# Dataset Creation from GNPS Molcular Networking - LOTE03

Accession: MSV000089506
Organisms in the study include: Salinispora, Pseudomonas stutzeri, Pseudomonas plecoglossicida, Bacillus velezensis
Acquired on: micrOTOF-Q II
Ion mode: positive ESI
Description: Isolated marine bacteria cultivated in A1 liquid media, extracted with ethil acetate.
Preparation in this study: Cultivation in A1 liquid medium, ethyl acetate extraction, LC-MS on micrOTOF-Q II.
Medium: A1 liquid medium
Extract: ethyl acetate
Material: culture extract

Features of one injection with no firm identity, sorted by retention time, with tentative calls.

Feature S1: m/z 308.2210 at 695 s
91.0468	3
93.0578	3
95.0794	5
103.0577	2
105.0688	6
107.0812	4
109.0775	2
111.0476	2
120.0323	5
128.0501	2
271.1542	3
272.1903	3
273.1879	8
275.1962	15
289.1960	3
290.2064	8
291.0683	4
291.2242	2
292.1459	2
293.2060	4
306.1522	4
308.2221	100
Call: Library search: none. No formula scored well.

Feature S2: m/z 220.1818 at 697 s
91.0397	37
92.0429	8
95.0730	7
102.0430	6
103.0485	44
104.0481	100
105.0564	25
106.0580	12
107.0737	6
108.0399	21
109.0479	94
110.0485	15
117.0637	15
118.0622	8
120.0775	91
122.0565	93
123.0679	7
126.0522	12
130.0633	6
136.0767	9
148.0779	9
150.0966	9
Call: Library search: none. No formula scored well.

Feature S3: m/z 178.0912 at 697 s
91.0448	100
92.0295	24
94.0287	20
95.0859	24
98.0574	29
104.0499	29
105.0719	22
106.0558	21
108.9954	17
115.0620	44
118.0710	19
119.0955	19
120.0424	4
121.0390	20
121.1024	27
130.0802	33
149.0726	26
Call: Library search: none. Ranked ion formulas (unconfirmed): C7H16NO2S+ (53% of fragment height). Losses from the precursor: C2H4O2 to 118.0710.

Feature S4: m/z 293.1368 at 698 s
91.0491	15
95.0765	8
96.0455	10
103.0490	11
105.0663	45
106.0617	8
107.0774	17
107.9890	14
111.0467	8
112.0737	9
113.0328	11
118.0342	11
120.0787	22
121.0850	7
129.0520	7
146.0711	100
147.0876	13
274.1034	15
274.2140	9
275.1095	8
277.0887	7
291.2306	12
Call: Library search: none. No formula scored well. Fragments with one fitting formula: 113.0328 C4H5N2O2+, 103.0490 C3H7N2O2+.

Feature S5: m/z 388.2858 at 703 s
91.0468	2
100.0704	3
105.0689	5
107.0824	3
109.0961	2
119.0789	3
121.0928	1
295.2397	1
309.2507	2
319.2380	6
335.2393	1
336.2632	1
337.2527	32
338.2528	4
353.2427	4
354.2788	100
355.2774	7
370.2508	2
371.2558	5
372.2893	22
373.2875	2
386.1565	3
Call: The ion is C24H38NO3+. This ion alone may not settle the call.

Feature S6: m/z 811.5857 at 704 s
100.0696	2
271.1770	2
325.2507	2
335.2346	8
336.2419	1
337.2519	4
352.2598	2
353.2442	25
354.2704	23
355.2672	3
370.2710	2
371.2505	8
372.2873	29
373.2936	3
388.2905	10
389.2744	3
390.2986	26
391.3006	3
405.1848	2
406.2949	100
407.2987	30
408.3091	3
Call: Tentative composition C48H79N2O8+. This ion alone may not settle the call. Confidence 0.83.

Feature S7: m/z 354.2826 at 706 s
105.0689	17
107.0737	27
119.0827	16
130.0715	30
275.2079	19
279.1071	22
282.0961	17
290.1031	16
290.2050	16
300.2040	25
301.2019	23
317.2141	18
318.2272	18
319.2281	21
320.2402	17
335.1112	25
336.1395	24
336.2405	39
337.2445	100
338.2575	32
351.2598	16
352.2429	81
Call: Tentative composition C24H36NO+. This ion alone may not settle the call.

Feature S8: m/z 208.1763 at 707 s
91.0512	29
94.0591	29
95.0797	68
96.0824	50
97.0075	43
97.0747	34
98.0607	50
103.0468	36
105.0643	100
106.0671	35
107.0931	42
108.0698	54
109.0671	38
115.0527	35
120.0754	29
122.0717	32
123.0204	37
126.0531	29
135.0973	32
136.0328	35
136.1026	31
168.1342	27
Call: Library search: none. No formula scored well. Fragments with one fitting formula: 105.0643 C3H9N2O2+.

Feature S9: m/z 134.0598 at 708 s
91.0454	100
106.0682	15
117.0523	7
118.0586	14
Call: Tentative composition C8H8NO+. This ion alone may not settle the call. Some main peaks are unassigned, so the spectrum may be mixed.

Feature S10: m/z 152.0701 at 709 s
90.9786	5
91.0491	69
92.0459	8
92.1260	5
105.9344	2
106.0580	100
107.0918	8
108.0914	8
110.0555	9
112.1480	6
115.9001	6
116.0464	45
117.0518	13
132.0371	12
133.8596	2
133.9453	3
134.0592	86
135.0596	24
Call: Tentative composition C8H10NO2+. This scan alone may not settle the call. Some main peaks are unassigned, so the spectrum may be mixed.

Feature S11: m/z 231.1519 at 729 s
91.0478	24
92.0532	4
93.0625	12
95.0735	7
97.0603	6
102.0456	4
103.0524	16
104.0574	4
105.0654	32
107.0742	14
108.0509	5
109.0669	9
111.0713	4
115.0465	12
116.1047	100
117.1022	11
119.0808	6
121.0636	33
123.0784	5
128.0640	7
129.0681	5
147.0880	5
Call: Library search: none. No formula scored well. Fragments with one fitting formula: 117.1022 C5H13N2O+, 109.0669 C7H9O+.

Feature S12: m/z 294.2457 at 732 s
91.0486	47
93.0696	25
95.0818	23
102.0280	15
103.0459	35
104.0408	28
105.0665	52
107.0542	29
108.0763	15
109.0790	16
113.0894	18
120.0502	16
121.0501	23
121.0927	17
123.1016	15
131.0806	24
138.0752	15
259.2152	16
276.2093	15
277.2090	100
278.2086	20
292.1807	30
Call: Tentative composition C18H32NO2+. This scan alone may not settle the call. Some main peaks are unassigned, so the spectrum may be mixed.

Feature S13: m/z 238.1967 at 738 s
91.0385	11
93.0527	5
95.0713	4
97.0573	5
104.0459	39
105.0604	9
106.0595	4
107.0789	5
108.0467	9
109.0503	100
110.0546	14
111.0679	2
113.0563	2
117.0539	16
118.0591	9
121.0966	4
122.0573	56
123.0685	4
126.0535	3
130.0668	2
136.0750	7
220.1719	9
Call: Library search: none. No formula scored well.

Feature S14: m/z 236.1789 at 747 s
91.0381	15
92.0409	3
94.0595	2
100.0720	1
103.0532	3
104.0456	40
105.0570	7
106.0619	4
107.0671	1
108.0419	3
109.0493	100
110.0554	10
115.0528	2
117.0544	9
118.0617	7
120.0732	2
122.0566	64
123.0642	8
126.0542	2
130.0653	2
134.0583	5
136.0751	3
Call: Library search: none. No formula scored well.

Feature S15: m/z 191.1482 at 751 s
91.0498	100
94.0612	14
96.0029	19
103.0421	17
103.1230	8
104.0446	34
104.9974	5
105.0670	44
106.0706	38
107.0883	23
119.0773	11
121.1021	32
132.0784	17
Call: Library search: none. No formula scored well. Fragments with one fitting formula: 103.1230 C5H15N2+.

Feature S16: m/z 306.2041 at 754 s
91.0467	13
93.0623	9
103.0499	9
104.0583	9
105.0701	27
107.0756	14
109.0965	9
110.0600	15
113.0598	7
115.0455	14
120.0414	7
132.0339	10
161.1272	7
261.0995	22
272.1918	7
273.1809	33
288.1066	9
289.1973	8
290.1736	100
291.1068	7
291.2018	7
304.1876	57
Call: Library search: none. Ranked ion formulas (unconfirmed): C13H28N3O5+ (59% of fragment height).

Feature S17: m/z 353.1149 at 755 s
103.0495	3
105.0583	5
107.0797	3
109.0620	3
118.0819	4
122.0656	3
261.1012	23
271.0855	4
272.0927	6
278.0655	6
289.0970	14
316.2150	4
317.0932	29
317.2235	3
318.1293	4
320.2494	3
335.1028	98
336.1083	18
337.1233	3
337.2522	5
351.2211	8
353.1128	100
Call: Assigned ions: 335.1028 C19H15N2O4+, 317.0932 C19H13N2O3+. Tentative composition C19H17N2O5+. Confidence 0.60.

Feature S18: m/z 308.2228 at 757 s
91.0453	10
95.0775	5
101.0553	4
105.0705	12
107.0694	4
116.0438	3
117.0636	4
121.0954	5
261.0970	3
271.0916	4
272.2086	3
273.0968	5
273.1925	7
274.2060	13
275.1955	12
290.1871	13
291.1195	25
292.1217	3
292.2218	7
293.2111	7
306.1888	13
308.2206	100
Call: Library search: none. No formula scored well. Fragments with one fitting formula: 107.0694 C4H11O3+, 105.0705 C8H9+.

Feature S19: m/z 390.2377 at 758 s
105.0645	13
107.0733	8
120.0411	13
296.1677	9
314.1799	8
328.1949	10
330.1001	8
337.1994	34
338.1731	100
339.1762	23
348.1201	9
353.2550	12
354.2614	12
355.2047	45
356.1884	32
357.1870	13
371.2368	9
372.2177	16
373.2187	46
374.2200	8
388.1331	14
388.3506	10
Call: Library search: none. No formula scored well. Losses from the precursor: HCl to 354.2614. Fragments with one fitting formula: 105.0645 C3H9N2O2+.

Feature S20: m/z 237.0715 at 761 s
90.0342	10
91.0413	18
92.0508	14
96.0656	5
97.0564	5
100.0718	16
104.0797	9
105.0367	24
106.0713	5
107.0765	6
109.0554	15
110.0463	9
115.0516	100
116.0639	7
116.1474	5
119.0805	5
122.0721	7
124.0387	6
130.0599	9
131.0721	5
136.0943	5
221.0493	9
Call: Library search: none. Ranked ion formulas (unconfirmed): C11H13N2O2S+ (66% of fragment height).

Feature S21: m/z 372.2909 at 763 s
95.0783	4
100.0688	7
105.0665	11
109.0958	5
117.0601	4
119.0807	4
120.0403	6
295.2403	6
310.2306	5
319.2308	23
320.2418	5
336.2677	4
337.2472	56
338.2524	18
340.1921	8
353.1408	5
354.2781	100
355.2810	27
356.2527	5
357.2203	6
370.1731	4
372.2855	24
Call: Tentative composition C24H38NO2+. This scan alone may not settle the call.

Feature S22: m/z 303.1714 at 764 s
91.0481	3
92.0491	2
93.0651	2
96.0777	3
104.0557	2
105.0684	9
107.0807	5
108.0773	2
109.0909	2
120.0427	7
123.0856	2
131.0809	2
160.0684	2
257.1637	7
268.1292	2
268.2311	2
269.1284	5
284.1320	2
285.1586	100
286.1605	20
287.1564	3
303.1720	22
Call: Fragment formulas: 285.1586 C17H21N2O2+, 269.1284 C16H17N2O2+, 257.1637 C16H21N2O+, 120.0427 C7H6NO+, 107.0807 C3H11N2O2+, 105.0684 C8H9+. Likely formula C17H22N2O3 ([M+H]+, ion C17H23N2O3+). Confidence 0.83.
